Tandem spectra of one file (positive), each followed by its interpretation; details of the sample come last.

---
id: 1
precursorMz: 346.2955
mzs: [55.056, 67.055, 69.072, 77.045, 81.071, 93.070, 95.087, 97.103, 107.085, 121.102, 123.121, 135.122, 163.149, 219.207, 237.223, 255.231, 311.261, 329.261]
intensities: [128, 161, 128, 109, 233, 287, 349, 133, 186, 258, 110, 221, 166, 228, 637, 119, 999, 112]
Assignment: Mass differences fit C3H9NO2 to 255.231. C19H40NO4+; most likely C19H36O4 as [M+NH4]+. No structure assigned. Likely class: Glycerolipids. Observed at 8.2 min.

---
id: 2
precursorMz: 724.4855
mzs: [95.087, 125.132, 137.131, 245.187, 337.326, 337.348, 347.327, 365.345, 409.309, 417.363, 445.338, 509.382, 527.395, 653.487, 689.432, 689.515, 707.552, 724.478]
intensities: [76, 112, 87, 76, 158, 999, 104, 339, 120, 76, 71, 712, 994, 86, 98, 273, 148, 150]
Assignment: Fragments with one fitting formula: 125.132 C9H17+, 95.087 C7H11+. Observed at 8.2 min.

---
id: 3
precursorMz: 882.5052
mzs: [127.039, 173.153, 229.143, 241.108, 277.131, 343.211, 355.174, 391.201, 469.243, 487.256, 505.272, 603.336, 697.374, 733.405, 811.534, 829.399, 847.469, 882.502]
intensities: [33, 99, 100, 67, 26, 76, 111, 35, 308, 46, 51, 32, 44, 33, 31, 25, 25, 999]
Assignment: Assigned ions: 469.243 C24H37O9+, 229.143 C12H21O4+. Best ion formula, uncertain: C42H76NO18+. Observed at 8.3 min.

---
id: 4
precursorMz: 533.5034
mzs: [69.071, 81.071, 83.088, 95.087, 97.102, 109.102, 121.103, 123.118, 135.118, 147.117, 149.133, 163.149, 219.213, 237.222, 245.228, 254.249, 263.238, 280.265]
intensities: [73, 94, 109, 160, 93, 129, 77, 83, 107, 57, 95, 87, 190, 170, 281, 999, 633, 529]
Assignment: Fragments with one fitting formula: 163.149 C12H19+, 149.133 C11H17+, 135.118 C10H15+, 123.118 C9H15+, 109.102 C8H13+, 97.102 C7H13+, 95.087 C7H11+, 81.071 C6H9+. Candidate ion formulas, none certain: C34H65N2O2+ (score 0.53, explains 93%). Observed at 8.3 min.

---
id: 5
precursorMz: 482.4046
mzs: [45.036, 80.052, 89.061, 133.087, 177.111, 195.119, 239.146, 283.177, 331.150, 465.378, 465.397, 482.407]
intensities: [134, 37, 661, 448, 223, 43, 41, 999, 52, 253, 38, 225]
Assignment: Mass differences fit NH3 to 465.378. Assigned ions: 465.378 C25H53O7+, 283.177 C12H27O7+. C25H56NO7+; most likely C25H52O7 as [M+NH4]+. No structure assigned. Likely class: Organooxygen compounds. Observed at 8.3 min.
Structure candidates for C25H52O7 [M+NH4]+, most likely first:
- CCCCCCCCCCCCCOCCOCCOCCOCCOCCOCCO: 0.28
- CCCCCCCCCCCC(C)OCCOCCOCCOCCOCCOCCO (in silico): 0.06
- not listed: 0.66

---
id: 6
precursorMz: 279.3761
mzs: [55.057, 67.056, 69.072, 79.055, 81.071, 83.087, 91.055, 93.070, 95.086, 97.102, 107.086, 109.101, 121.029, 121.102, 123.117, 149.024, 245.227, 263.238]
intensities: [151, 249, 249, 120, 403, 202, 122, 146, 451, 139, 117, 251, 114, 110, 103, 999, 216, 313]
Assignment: Fragments with one fitting formula: 79.055 C6H7+, 69.072 C5H9+. Observed at 8.3 min.

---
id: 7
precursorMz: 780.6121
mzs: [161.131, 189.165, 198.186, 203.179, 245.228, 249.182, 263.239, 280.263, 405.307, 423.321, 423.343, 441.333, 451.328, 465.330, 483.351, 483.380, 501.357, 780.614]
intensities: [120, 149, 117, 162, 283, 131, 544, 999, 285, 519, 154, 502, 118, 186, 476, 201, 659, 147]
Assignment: Unassigned. Observed at 8.3 min.

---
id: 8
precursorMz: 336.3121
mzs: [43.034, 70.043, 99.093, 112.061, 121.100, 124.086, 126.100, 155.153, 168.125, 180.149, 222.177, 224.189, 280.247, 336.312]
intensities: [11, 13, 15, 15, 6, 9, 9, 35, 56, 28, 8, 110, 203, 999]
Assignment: The ion is C19H38N5+. Observed at 8.3 min.

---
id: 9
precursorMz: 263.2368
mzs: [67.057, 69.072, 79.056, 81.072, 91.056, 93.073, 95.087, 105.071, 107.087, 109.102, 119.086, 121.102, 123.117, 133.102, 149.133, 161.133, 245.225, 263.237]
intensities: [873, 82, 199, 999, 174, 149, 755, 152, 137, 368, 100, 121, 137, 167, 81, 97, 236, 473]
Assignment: Mass differences fit H2O to 245.225. Fragment formulas: 245.225 C18H29+, 109.102 C8H13+, 95.087 C7H11+. The ion is C18H31O+. Observed at 8.3 min.

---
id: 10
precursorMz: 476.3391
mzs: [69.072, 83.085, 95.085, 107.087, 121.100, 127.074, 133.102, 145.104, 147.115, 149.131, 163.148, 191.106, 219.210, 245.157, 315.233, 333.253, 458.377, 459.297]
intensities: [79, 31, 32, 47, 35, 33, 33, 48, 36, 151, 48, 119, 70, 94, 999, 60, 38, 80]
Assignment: Tentatively Chaxine B, CC(C)C(C)C=CC(C)C1CCC2C(=CC(=O)OC3(C)CCC(O)CC3=O)C(=O)CCC21C or a related isomer (C28H42O5, [M+NH4]+). Likely class: Prenol lipids. Observed at 8.3 min.
Structure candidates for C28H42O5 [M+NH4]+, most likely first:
- Chaxine B, CC(C)C(C)C=CC(C)C1CCC2C(=CC(=O)OC3(C)CCC(O)CC3=O)C(=O)CCC21C: 0.41
- CC(C)C(C)C=CC(C)C1CCC2C(=CC(=O)OC3CCC(C)(O)C(=O)C3)C(=O)CCC21C: 0.06
- not listed: 0.53

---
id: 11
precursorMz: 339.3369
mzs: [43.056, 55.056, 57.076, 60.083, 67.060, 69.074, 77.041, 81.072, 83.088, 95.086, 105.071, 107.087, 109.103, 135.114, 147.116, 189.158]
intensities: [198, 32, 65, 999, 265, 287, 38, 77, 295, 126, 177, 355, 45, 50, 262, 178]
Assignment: Best ion formula, uncertain: C21H43N2O+. This scan alone may not settle the call. Much of the strong signal is not assigned to this ion. Observed at 8.3 min.

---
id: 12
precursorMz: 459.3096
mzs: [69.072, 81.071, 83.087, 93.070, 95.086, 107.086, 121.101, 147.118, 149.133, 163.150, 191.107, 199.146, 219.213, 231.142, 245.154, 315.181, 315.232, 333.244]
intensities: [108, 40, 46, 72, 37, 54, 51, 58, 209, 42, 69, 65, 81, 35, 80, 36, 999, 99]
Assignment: Tentatively Chaxine B, CC(C)C(C)C=CC(C)C1CCC2C(=CC(=O)OC3(C)CCC(O)CC3=O)C(=O)CCC21C or a related isomer (C28H42O5, [M+H]+). Likely class: Prenol lipids. Observed at 8.3 min.
Structure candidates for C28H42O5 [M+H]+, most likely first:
- Chaxine B, CC(C)C(C)C=CC(C)C1CCC2C(=CC(=O)OC3(C)CCC(O)CC3=O)C(=O)CCC21C: 0.41
- CC(C)C(C)C=CC(C)C1CCC2C(=CC(=O)OC3CCC(C)(O)C(=O)C3)C(=O)CCC21C: 0.16
- not listed: 0.43

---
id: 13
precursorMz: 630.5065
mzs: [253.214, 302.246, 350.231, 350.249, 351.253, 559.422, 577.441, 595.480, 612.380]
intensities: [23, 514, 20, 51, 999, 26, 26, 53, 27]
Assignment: Best ion formula, uncertain: C32H70NO10+. The selected precursor is its M+2 isotope peak. Observed at 8.3 min.

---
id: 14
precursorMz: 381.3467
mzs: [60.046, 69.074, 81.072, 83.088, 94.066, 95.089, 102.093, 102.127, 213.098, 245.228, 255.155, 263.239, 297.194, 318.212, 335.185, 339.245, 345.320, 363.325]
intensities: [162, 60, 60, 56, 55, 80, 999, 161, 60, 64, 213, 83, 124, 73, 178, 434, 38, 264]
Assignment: Fragments with one fitting formula: 102.127 C6H16N+, 94.066 C6H8N+, 60.046 C2H6NO+. Observed at 8.4 min.

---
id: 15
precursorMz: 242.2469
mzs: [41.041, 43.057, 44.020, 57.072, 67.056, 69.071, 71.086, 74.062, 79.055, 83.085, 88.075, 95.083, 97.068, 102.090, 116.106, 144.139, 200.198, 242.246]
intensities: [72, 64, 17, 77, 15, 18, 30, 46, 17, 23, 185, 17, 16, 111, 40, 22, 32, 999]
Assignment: C15H32NO+; most likely C15H31NO as [M+H]+. No structure assigned. This scan alone may not settle the call. Observed at 8.4 min.
Structure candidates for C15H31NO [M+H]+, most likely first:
- Pentadecanamide, CCCCCCCCCCCCCCC(N)=O: 0.38
- not listed: 0.62

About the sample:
Source given for the study: unidentified soil organisms
MS platform: TripleTOF 5600
Method: positive mode, TripleTOF 5600
Material: soil
Project: Nitrogen deposition soil samples
Tags: untargeted soil metabolomics
